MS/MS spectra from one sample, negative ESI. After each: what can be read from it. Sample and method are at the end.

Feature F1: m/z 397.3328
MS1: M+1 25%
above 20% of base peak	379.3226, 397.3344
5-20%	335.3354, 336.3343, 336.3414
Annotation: Losses from the precursor: H2O to 379.3226. Likely formula C24H46O4 ([M-H]-, ion C24H45O4-). Elutes at 8.6 min.

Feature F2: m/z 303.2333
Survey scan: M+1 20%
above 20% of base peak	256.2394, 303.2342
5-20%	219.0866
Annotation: Best ion formula, uncertain: C20H31O2-. Elutes at 9.1 min.

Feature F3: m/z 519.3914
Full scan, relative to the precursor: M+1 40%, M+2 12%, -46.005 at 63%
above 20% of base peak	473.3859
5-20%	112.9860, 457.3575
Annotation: Losses from the precursor: CH2O2 to 473.3859. Best ion formula, uncertain: C28H55O8-. (p = 0.84). Elutes at 8.9 min.

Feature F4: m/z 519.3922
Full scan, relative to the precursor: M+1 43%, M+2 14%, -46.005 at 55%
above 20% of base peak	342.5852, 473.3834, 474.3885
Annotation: Best ion formula, uncertain: C28H55O8-. (p = 0.72). Elutes at 9.1 min.

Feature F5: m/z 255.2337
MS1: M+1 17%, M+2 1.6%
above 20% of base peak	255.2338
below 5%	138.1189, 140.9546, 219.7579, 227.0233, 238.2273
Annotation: Best ion formula, uncertain: C16H31O2-. Elutes at 9.0 min.

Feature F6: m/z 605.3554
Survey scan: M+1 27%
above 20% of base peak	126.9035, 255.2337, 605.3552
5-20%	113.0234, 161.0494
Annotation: Best ion formula, uncertain: C30H53O12-. A better scan would help confirm this. (p = 0.85). Elutes at 7.2 min.

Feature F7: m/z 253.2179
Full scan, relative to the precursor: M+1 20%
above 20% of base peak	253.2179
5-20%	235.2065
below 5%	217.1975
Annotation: Losses from the precursor: H2O to 235.2065, 2 H2O to 217.1975. Likely formula C16H30O2 ([M-H]-, ion C16H29O2-). Class: Fatty Acyls. A better scan would help confirm this. (p = 0.90). Elutes at 8.3 min.

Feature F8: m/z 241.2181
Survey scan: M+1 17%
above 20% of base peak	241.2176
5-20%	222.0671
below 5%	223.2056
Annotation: Best ion formula, uncertain: C15H29O2-. A better scan would help confirm this. Elutes at 8.5 min.

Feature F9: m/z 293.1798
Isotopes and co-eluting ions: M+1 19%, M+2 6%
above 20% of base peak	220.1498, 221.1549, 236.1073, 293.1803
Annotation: Ion formula C14H29O4S-; adduct and structure open. A better scan would help confirm this. (p = 0.93). Elutes at 7.2 min.
Candidates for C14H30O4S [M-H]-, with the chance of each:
- sodium-tetradecyl-sulfate, CCCCC(CC)CCC(CC(C)C)OS(=O)(=O)O 31%
- Myristyl sulfate, CCCCCCCCCCCCCCOS(=O)(=O)O 5%
- not listed 64%

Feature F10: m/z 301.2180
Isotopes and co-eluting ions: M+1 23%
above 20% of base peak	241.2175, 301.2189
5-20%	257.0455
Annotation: Ion formula C20H29O2-; adduct and structure open. A better scan would help confirm this. Elutes at 8.6 min.

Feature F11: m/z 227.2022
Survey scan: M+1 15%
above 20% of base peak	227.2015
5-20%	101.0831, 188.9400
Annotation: Ion formula C14H27O2-; adduct and structure open. A better scan would help confirm this. Elutes at 8.0 min.

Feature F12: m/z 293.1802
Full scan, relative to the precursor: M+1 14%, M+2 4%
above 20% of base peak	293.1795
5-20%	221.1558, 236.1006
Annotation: Ion formula C14H29O4S-; adduct and structure open. A better scan would help confirm this. Elutes at 7.2 min.

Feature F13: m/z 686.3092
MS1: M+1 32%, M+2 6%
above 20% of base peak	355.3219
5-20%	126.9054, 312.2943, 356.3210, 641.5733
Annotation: Ranked ion formulas (unconfirmed): C36H49NO10P- 0.16. Elutes at 9.1 min.

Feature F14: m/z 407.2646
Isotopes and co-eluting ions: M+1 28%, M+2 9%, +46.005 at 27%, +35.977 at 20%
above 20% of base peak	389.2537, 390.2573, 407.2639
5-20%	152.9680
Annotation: Losses from the precursor: H2O to 389.2537. Ion formula C20H39O8-; adduct and structure open. A better scan would help confirm this. (p = 0.91). Elutes at 9.1 min.

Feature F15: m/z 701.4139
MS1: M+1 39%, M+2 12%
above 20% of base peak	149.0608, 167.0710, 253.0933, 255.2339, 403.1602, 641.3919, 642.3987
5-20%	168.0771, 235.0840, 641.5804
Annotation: Losses from the precursor: C2H4O2 to 641.3919. Likely formula C34H58O11 ([M+CH3COO]-, ion C36H61O13-). (p = 0.89). Elutes at 8.9 min.

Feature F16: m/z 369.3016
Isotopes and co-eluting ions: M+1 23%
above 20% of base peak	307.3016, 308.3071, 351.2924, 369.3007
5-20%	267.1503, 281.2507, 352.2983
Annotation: Ion formula C22H41O4-; adduct and structure open. A better scan would help confirm this. Elutes at 7.6 min.

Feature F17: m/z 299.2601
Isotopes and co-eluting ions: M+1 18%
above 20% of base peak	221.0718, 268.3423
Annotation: Ion formula C18H35O3-; adduct and structure open. A better scan would help confirm this. Elutes at 7.8 min.

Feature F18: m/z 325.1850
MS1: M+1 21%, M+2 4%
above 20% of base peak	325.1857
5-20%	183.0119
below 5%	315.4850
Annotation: Likely formula C18H30O3S ([M-H]-, ion C18H29O3S-). Class: Benzene and substituted derivatives. A better scan would help confirm this. (p = 0.93). Elutes at 7.1 min.
Candidates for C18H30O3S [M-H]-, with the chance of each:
- 4-dodecan-3-ylbenzenesulfonic acid, CCCCCCCCCC(CC)c1ccc(S(=O)(=O)O)cc1 17%
- 4-dodecan-2-ylbenzenesulfonic acid, CCCCCCCCCCC(C)c1ccc(S(=O)(=O)O)cc1 7%
- Dodecylbenzenesulfonic acid, CCCCCCCCCCCCc1ccc(S(=O)(=O)O)cc1 5%
- not listed 71%

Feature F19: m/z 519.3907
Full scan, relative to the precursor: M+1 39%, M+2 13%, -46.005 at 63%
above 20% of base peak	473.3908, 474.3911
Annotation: Ion formula C28H55O8-; adduct and structure open. A better scan would help confirm this. Elutes at 8.8 min.

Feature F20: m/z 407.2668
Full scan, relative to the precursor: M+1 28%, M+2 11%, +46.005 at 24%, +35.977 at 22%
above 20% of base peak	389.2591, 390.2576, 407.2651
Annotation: Best ion formula, uncertain: C20H39O8-. A better scan would help confirm this. Elutes at 8.8 min.

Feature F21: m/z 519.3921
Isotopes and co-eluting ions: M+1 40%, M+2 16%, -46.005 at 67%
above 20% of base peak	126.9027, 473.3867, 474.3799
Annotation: Losses from the precursor: CH2O2 to 473.3867. Best ion formula, uncertain: C28H55O8-. (p = 0.60). Elutes at 8.9 min.

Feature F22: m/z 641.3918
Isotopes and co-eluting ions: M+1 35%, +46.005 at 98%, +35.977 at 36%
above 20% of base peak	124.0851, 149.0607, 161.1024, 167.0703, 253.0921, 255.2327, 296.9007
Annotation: Likely formula C34H58O11 ([M-H]-, ion C34H57O11-). Another ion of the same compound would help confirm this. (p = 0.84). Elutes at 8.9 min.

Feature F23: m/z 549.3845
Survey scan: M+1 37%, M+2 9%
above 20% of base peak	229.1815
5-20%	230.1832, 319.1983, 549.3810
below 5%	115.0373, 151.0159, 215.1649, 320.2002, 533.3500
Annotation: Ranked ion formulas (unconfirmed): C30H53N4O3S- 0.16. Elutes at 8.9 min.

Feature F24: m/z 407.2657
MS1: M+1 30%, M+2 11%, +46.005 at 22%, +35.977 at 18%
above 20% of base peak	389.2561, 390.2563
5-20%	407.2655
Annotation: Losses from the precursor: H2O to 389.2561. Best ion formula, uncertain: C20H39O8-. A better scan would help confirm this. (p = 0.82). Elutes at 8.8 min.

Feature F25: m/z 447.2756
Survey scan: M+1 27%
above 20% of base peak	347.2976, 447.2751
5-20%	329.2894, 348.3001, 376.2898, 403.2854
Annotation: Losses from the precursor: CO2 to 403.2854. Best ion formula, uncertain: C26H39O6-. A better scan would help confirm this. Elutes at 8.0 min.

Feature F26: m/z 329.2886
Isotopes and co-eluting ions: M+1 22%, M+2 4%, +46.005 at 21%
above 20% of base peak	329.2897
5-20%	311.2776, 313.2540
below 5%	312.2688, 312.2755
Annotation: Losses from the precursor: H2O to 311.2776. Best ion formula, uncertain: C20H41OS-. A better scan would help confirm this. Elutes at 8.5 min.

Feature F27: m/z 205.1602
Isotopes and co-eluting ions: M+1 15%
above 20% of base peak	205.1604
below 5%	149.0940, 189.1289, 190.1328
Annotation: Ion formula C14H21O-; adduct and structure open. A better scan would help confirm this. Elutes at 8.3 min.

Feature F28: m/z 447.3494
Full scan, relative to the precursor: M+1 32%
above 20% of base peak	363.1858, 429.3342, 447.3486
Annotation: Ion formula C28H47O4-; adduct and structure open. A better scan would help confirm this. Elutes at 8.9 min.

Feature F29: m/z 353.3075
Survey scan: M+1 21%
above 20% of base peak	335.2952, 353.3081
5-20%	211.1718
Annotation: Likely formula C22H42O3 ([M-H]-, ion C22H41O3-). Class: Fatty Acyls. (p = 0.80). Elutes at 8.6 min.
Candidates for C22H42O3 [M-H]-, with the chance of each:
- 12-(3-octyloxiran-2-yl)dodecanoic acid, CCCCCCCCC1OC1CCCCCCCCCCCC(=O)O 15%
- 15-oxodocosanoic acid, CCCCCCCC(=O)CCCCCCCCCCCCCC(=O)O 5%
- not listed 80%

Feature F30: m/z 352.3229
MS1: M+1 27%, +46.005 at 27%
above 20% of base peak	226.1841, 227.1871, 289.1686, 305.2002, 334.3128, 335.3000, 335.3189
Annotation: Losses from the precursor: H2O to 334.3128. Ion formula C22H42NO2-; adduct and structure open. A better scan would help confirm this. Elutes at 8.8 min.

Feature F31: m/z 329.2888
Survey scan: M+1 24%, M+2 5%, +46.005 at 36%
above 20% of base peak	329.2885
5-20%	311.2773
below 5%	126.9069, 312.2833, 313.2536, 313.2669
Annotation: Losses from the precursor: H2O to 311.2773. Best ion formula, uncertain: C20H41OS-. A better scan would help confirm this. Elutes at 9.0 min.

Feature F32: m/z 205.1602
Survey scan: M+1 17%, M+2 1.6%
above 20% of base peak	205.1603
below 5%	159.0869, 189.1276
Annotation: Likely formula C14H22O ([M-H]-, ion C14H21O-). A better scan would help confirm this. (p = 0.86). Elutes at 8.3 min.
Candidates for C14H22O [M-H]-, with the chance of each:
- 2,4-di-tert-Butylphenol, CC(C)(C)c1ccc(O)c(C(C)(C)C)c1 39%
- 2,6-Di-tert-butylphenol, CC(C)(C)c1cccc(C(C)(C)C)c1O 22%
- 2,5-Di-tert-butylphenol, CC(C)(C)c1ccc(C(C)(C)C)c(O)c1 13%
- not listed 26%

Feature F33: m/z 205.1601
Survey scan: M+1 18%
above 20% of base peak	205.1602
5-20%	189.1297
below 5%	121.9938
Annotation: Ion formula C14H21O-; adduct and structure open. A better scan would help confirm this. Elutes at 8.2 min.

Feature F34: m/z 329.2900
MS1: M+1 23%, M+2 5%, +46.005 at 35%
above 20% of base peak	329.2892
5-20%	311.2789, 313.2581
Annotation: Losses from the precursor: H2O to 311.2789. Best ion formula, uncertain: C20H41OS-. A better scan would help confirm this. (p = 0.79). Elutes at 9.0 min.

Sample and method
Sample origin: Asparagopsis taxiformis
Acquired on: Bruker timsTOF
Time: Spring
Material: gametophyte thalli
Sampling year: 2023
Sample metadata: fractiontype: H'; sample source: sample
Project: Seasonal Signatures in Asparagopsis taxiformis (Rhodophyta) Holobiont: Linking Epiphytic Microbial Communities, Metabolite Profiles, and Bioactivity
